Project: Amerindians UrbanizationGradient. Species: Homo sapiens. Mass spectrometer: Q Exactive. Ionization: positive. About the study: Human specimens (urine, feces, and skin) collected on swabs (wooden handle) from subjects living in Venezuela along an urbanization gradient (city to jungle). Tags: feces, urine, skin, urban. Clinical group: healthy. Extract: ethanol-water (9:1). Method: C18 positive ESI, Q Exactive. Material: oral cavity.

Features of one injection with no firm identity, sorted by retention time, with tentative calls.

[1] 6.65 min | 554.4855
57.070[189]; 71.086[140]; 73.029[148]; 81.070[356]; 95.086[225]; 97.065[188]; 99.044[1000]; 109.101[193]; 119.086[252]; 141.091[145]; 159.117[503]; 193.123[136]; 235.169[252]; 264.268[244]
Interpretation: By mass alone: 159.117 C12H15+, 119.086 C9H11+, 109.101 C8H13+, 95.086 C7H11+, 81.070 C6H9+, 73.029 C3H5O2+, 71.086 C5H11+, 57.070 C4H9+.

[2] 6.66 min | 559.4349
57.071[37]; 81.070[48] (C6H9+); 87.044[41] (C4H7O2+); 95.086[46] (C7H11+); 109.102[43] (C8H13+); 121.101[21]; 251.237[21]; 261.147[61] (C14H22NaO3+); 269.247[173] (C17H33O2+); 275.162[1000] (C15H24NaO3+); 276.165[51]; 303.192[22]; 349.346[38]; 559.440[350] (precursor)
Interpretation: Best ion formula, uncertain: C33H60NaO5+. A better scan would help confirm this. Estimated probability 0.74.

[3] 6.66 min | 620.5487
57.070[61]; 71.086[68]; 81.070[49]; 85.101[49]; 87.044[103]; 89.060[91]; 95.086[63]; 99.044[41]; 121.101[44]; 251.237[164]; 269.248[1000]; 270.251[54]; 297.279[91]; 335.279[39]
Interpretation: By mass alone: 95.086 C7H11+, 89.060 C4H9O2+, 87.044 C4H7O2+, 71.086 C5H11+, 57.070 C4H9+.

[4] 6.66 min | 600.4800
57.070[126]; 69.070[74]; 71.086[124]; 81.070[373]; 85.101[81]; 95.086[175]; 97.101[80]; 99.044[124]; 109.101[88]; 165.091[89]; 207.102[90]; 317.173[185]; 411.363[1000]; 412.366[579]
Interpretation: Best ion formula, uncertain: C34H66NO7+. A better scan would help confirm this.

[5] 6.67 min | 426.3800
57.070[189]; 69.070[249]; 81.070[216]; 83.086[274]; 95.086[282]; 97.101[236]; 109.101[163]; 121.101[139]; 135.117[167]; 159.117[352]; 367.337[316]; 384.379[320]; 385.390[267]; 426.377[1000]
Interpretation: By mass alone: 159.117 C12H15+, 109.101 C8H13+, 97.101 C7H13+, 95.086 C7H11+, 83.086 C6H11+, 81.070 C6H9+, 69.070 C5H9+, 57.070 C4H9+.

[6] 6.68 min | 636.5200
81.070[578] (C6H9+); 93.070[370] (C7H9+); 95.086[407] (C7H11+); 107.086[336] (C8H11+); 119.086[460] (C9H11+); 133.101[417]; 135.117[364]; 145.101[473] (C11H13+); 159.117[526] (C12H15+); 167.107[511] (C10H15O2+); 195.102[511] (C11H15O3+); 241.217[916] (C15H29O2+); 395.368[587]; 413.378[1000] (C29H49O+)
Interpretation: Best ion formula, uncertain: C38H70NO6+. A better scan would help confirm this. Estimated probability 0.70.

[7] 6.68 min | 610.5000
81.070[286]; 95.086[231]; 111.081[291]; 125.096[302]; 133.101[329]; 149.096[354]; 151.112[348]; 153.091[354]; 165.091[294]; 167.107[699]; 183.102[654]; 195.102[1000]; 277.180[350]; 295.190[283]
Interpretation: By mass alone: 95.086 C7H11+, 81.070 C6H9+. Formula candidates: C36H68NO6+ 0.29.

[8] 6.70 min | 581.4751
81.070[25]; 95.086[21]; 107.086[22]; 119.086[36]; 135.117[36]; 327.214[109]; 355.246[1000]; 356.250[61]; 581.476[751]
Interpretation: Formula candidates: C33H66NaO6+ 0.10.

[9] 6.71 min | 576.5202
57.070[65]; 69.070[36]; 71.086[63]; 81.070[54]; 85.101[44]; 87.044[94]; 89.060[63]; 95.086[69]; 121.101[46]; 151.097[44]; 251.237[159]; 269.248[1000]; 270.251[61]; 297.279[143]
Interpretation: Formula candidates: C33H70NO6+ 0.76. If right, neutral C33H66O6, [M+NH4]+. If C33H70NO6+: fragments: 297.279 C19H37O2+, 269.248 C17H33O2+, 251.237 C17H31O+, 151.097 C6H15O4+, 95.086 C7H11+, 87.044 C4H7O2+, 85.101 C6H13+, 81.070 C6H9+, 71.086 C5H11+, 57.070 C4H9+.

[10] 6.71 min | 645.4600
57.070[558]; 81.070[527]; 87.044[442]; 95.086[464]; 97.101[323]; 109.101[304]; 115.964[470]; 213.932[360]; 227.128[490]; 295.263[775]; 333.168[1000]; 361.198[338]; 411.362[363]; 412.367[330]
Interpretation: By mass alone: 109.101 C8H13+, 97.101 C7H13+, 95.086 C7H11+, 87.044 C4H7O2+, 81.070 C6H9+, 57.070 C4H9+.

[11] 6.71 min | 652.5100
81.070[193] (C6H9+); 93.070[166] (C7H9+); 95.086[221] (C7H11+); 107.086[134] (C8H11+); 109.101[122] (C8H13+); 111.081[138] (C7H11O+); 119.086[138] (C9H11+); 121.101[167]; 133.101[144]; 149.096[129]; 151.112[188] (C10H15O+); 167.107[132] (C10H15O2+); 399.272[1000] (C22H39O6+); 400.275[400]
Interpretation: Best ion formula, uncertain: C38H70NO7+. A better scan would help confirm this. Estimated probability 0.60.

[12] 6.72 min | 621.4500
81.070[277] (C6H9+); 93.070[152] (C7H9+); 95.086[255] (C7H11+); 99.044[169] (C5H7O2+); 107.086[188] (C8H11+); 109.101[165] (C8H13+); 121.101[133]; 149.096[178]; 151.112[126] (C10H15O+); 209.079[229] (C9H14NaO4+); 269.248[574] (C17H33O2+); 270.251[147]; 291.160[197] (C17H23O4+); 621.450[1000] (precursor)
Interpretation: Best ion formula, uncertain: C38H62NaO5+. Another ion of the same compound would help confirm this. Estimated probability 0.71.

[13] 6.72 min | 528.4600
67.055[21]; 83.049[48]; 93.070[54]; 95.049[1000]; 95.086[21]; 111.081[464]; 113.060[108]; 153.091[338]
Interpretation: Formula candidates: C31H62NO5+ 0.59. If right, neutral C31H58O5, [M+NH4]+. If C31H62NO5+: peaks explained: 153.091 C9H13O2+, 113.060 C6H9O2+, 111.081 C7H11O+, 95.049 C6H7O+, 93.070 C7H9+, 83.049 C5H7O+.

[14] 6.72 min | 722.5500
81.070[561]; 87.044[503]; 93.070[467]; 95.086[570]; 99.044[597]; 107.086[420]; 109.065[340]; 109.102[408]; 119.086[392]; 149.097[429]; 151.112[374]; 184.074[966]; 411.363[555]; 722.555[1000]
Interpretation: By mass alone: 151.112 C10H15O+, 119.086 C9H11+, 109.102 C8H13+, 109.065 C7H9O+, 107.086 C8H11+, 95.086 C7H11+, 93.070 C7H9+, 87.044 C4H7O2+, 81.070 C6H9+. Formula candidates: C42H77NO6P+ 0.31.

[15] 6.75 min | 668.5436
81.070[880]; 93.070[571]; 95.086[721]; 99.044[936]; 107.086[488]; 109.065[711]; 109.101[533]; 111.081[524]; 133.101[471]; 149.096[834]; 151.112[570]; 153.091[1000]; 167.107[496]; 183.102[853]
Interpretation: By mass alone: 109.101 C8H13+, 109.065 C7H9O+, 107.086 C8H11+, 95.086 C7H11+, 93.070 C7H9+, 81.070 C6H9+. Formula candidates: C39H74NO7+ 0.43.

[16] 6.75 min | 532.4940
57.070[57] (C4H9+); 71.086[53] (C5H11+); 81.070[53] (C6H9+); 85.101[34]; 87.044[83] (C4H7O2+); 89.060[48]; 95.086[65] (C7H11+); 107.070[48] (C4H11O3+); 109.101[33]; 121.101[48]; 251.237[161] (C17H31O+); 269.248[1000] (C17H33O2+); 270.251[54]; 297.278[123]
Interpretation: Best ion formula, uncertain: C31H66NO5+. Another ion of the same compound would help confirm this. Estimated probability 0.71.

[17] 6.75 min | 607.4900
81.070[70] (C6H9+); 89.060[51]; 93.070[63] (C7H9+); 95.086[76] (C7H11+); 99.044[51] (C5H7O2+); 107.086[56] (C8H11+); 119.086[68] (C9H11+); 133.101[46]; 135.117[68]; 151.111[44] (C10H15O+); 262.253[222]; 355.246[1000] (C20H35O5+); 356.249[57]; 607.492[700] (precursor)
Interpretation: Best ion formula, uncertain: C37H67O6+.

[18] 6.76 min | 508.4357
69.034[45] (C4H5O+); 81.070[103] (C6H9+); 93.070[93] (C7H9+); 97.029[100] (C5H5O2+); 105.070[82] (C8H9+); 107.086[157] (C8H11+); 111.044[1000] (C6H7O2+); 121.101[43]; 133.101[398]; 135.117[52]; 143.086[63] (C11H11+); 151.112[42] (C10H15O+); 161.096[531] (C11H13O+); 179.107[420] (C11H15O2+)
Interpretation: Likely formula C31H54O4 ([M+NH4]+, ion C31H58NO4+). Estimated probability 0.84.

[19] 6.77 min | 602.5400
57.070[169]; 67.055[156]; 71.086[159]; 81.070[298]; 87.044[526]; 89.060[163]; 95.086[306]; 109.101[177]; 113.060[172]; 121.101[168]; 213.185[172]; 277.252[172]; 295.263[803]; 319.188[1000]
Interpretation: By mass alone: 109.101 C8H13+, 95.086 C7H11+, 89.060 C4H9O2+, 87.044 C4H7O2+, 81.070 C6H9+, 71.086 C5H11+, 67.055 C5H7+, 57.070 C4H9+. Often a marker: 89.060 (polyethylene glycol unit); isomers are possible.

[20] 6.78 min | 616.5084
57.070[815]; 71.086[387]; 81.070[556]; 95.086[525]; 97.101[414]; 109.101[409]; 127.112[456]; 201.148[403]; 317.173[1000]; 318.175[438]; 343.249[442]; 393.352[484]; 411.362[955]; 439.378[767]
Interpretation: By mass alone: 109.101 C8H13+, 97.101 C7H13+, 95.086 C7H11+, 81.070 C6H9+, 71.086 C5H11+, 57.070 C4H9+.

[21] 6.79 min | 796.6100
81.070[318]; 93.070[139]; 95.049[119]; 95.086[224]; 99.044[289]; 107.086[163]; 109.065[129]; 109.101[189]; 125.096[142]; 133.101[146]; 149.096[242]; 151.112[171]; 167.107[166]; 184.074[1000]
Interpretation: By mass alone: 151.112 C10H15O+, 109.101 C8H13+, 107.086 C8H11+, 95.086 C7H11+, 93.070 C7H9+, 81.070 C6H9+.

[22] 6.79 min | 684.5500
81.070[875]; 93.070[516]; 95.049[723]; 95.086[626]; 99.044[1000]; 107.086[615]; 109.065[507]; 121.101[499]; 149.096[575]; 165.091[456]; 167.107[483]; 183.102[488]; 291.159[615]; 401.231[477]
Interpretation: By mass alone: 107.086 C8H11+, 95.086 C7H11+, 93.070 C7H9+, 81.070 C6H9+. Formula candidates: C38H74N3O7+ 0.09.

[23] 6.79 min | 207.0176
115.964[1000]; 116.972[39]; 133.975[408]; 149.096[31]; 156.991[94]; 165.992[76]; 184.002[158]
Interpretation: Reads as inorganic or metal-containing ion. Estimated probability 0.80.

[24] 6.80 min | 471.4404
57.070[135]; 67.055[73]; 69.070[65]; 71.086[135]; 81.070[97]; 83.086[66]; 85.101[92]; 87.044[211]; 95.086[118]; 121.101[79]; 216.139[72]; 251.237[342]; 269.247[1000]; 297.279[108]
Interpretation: Formula candidates: C29H59O4+ 0.80. If right, neutral C29H58O4, [M+H]+. If C29H59O4+: main product ions: 297.279 C19H37O2+, 269.247 C17H33O2+, 251.237 C17H31O+, 95.086 C7H11+, 87.044 C4H7O2+, 85.101 C6H13+, 83.086 C6H11+, 81.070 C6H9+, 71.086 C5H11+, 69.070 C5H9+, 67.055 C5H7+, 57.070 C4H9+.

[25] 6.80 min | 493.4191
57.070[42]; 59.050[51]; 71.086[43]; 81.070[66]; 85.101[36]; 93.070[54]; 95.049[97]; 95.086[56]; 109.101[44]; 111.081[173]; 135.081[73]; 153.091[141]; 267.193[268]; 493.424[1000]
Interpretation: By mass alone: 109.101 C8H13+, 95.086 C7H11+, 93.070 C7H9+, 85.101 C6H13+, 81.070 C6H9+, 71.086 C5H11+, 59.050 C3H7O+, 57.070 C4H9+.

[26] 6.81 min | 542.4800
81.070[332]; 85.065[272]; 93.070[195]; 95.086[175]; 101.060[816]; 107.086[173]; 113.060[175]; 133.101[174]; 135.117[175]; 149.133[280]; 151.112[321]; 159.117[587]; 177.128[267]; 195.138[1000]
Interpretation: Formula candidates: C32H64NO5+ 0.54. If right, neutral C32H60O5, [M+NH4]+. If C32H64NO5+: assigned ions: 195.138 C12H19O2+, 177.128 C12H17O+, 159.117 C12H15+, 151.112 C10H15O+, 149.133 C11H17+, 113.060 C6H9O2+, 107.086 C8H11+, 101.060 C5H9O2+, 95.086 C7H11+, 93.070 C7H9+, 85.065 C5H9O+, 81.070 C6H9+.

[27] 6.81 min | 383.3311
57.071[32] (C4H9+); 69.070[28] (C5H9+); 81.070[194] (C6H9+); 87.044[181]; 95.086[73] (C7H11+); 107.086[38] (C8H11+); 109.101[41] (C8H13+); 121.101[30]; 135.117[35]; 149.133[29] (C11H17+); 157.101[29] (C12H13+); 163.148[33] (C12H19+); 247.242[61] (C18H31+ loss of C9H12O); 383.331[1000] (precursor)
Interpretation: [M+H]+ of C27H42O; a weak lead is 3,5-cholestadien-7-one, CC(C)CCCC(C)C1CCC2C3C(=O)C=C4C=CCCC4(C)C3CCC12C or something close to it. Likely class: Steroids and steroid derivatives. Estimated probability 0.51.
Chance of each structure for C27H42O [M+H]+: 3,5-cholestadien-7-one, CC(C)CCCC(C)C1CCC2C3C(=O)C=C4C=CCCC4(C)C3CCC12C, p=0.40; CC(C)CCCC(C)C1CCC2C3=CC=C4CC(=O)CCC4(C)C3CCC21C, p=0.20; CC(C)CCCC(C)C1CCC2C3=CC(=O)C4CC=CCC4(C)C3CCC21C, p=0.06; not listed, p=0.34

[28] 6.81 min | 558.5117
81.070[291] (C6H9+); 83.086[157] (C6H11+); 87.044[679] (C4H7O2+); 89.060[166]; 95.086[351] (C7H11+); 107.070[170] (C4H11O3+); 109.101[197] (C8H13+); 111.081[167] (C7H11O+); 113.060[217] (C6H9O2+); 121.101[214]; 133.101[184]; 213.185[235] (C13H25O2+); 277.252[190] (C19H33O+); 295.263[1000] (C19H35O2+)
Interpretation: Best ion formula, uncertain: C33H68NO5+. Estimated probability 0.56.

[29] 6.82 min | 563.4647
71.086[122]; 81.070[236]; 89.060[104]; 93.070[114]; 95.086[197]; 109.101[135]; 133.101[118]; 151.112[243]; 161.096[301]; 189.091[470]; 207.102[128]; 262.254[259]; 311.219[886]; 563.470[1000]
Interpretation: By mass alone: 109.101 C8H13+, 95.086 C7H11+, 93.070 C7H9+, 89.060 C4H9O2+, 81.070 C6H9+, 71.086 C5H11+. Formula candidates: C30H63N2O7+ 0.21; C33H64NaO5+ 0.09.
